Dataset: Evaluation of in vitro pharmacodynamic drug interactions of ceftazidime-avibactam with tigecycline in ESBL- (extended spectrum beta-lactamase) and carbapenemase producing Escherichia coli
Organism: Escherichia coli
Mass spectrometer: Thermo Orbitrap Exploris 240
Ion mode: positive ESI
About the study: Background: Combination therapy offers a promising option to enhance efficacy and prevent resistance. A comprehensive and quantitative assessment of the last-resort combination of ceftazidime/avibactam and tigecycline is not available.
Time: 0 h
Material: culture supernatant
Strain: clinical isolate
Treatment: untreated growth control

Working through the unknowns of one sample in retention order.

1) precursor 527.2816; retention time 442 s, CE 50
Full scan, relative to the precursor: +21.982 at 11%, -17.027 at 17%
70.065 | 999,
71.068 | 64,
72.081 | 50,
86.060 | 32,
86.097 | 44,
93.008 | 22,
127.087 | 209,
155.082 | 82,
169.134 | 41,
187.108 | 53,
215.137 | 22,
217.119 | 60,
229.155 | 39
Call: Best ion formula, uncertain: C23H39N6O8+. Likely class: Polypeptides. Estimated probability 0.70.
Fragment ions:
  217.119 C10H13N6+
  187.108 C8H15N2O3+
  169.134 C9H17N2O+
  155.082 C7H11N2O2+
  127.087 C6H11N2O+
  86.097 C5H12N+
  72.081 C4H10N+
  70.065 C4H8N+

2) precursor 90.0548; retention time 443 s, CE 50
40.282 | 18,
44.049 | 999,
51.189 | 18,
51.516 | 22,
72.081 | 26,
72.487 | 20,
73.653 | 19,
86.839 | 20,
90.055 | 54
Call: [M+H]+ of C3H7NO2; best candidate, uncertain: Alanine, CC(N)C(=O)O. Likely class: Carboxylic acids and derivatives. Estimated probability 0.51.
Candidates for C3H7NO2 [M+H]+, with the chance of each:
  51% Alanine, CC(N)C(=O)O
  13% Sarcosine, CNCC(=O)O
  36% not listed
Fragment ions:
  90.055 C3H8NO2+ (precursor)
  44.049 C2H6N+ (CH2O2 lost)

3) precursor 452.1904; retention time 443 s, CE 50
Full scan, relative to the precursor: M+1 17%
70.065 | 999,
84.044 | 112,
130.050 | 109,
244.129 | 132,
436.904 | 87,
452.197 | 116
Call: C18H31KN5O6+; most likely C18H31N5O6 as [M+K]+. No structure assigned. Likely class: Polypeptides. Another ion of the same compound would help confirm this. Estimated probability 0.84.
Fragment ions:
  244.129 C10H18N3O4+
  84.044 C4H6NO+
  70.065 C4H8N+

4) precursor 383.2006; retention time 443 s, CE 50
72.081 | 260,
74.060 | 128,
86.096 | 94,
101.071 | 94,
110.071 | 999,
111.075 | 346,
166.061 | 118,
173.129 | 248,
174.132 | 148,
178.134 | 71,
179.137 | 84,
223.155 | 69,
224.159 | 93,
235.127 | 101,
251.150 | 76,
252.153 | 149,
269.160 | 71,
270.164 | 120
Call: C18H28N3O6+; most likely C18H27N3O6 as [M+H]+. No structure assigned. The selected precursor is its M+1 isotope peak. Estimated probability 0.93. The spectrum may be mixed.

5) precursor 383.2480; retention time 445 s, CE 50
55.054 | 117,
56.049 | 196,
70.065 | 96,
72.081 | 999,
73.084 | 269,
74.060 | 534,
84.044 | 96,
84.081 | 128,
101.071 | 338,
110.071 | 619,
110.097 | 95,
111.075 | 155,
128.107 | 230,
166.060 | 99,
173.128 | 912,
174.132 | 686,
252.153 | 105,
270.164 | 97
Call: Tentatively CCC(C)C(N)C(=O)NC(Cc1cnc[nH]1)C(=O)NC(CC(C)C)C(=O)O or a related isomer (C18H31N5O4, [M+H]+). Likely class: Polypeptides. The selected precursor is its M+1 isotope peak. Estimated probability 0.50. The spectrum may be mixed.

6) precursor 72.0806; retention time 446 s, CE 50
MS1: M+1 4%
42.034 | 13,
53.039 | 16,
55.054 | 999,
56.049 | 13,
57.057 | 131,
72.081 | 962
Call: Ion formula C4H10N+; adduct and structure open. Estimated probability 1.00.
Fragment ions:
  72.081 C4H10N+ (precursor)
  55.054 C4H7+ (NH3 lost)

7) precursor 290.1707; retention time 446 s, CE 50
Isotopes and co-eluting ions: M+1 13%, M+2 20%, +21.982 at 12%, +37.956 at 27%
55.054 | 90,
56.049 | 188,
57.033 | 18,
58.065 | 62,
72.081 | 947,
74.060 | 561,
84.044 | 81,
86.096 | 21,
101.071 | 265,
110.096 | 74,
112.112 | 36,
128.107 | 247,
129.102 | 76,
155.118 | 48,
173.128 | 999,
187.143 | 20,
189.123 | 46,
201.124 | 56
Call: Tentatively Thr-Val-Ala, CC(NC(=O)C(NC(=O)C(N)C(C)O)C(C)C)C(=O)O or a related isomer (C12H23N3O5, [M+H]+). Estimated probability 0.61.
Candidates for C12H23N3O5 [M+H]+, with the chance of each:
  61% Thr-Val-Ala, CC(NC(=O)C(NC(=O)C(N)C(C)O)C(C)C)C(=O)O
  39% not listed
Fragment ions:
  201.124 C9H17N2O3+ (C3H7NO2 lost)
  189.123 C8H17N2O3+
  173.128 C8H17N2O2+
  155.118 C8H15N2O+
  129.102 C6H13N2O+
  128.107 C7H14NO+
  110.096 C7H12N+
  101.071 C4H9N2O+
  84.044 C4H6NO+
  74.060 C3H8NO+
  72.081 C4H10N+
  58.065 C3H8N+
  56.049 C3H6N+
  55.054 C4H7+

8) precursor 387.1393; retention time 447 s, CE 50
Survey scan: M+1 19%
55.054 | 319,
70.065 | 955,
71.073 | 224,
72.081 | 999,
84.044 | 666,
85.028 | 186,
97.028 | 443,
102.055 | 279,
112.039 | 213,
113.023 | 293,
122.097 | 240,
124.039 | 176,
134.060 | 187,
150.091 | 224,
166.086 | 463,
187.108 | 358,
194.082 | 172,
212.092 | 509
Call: Best ion formula, uncertain: C16H23N2O9+. Estimated probability 0.82.
Fragment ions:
  212.092 C10H14NO4+
  194.082 C10H12NO3+
  187.108 C8H15N2O3+
  166.086 C9H12NO2+
  150.091 C9H12NO+
  134.060 C8H8NO+
  124.039 C6H6NO2+
  122.097 C8H12N+
  113.023 C5H5O3+
  112.039 C5H6NO2+
  102.055 C4H8NO2+
  97.028 C5H5O2+
  85.028 C4H5O2+
  84.044 C4H6NO+
  72.081 C4H10N+
  70.065 C4H8N+
  55.054 C4H7+
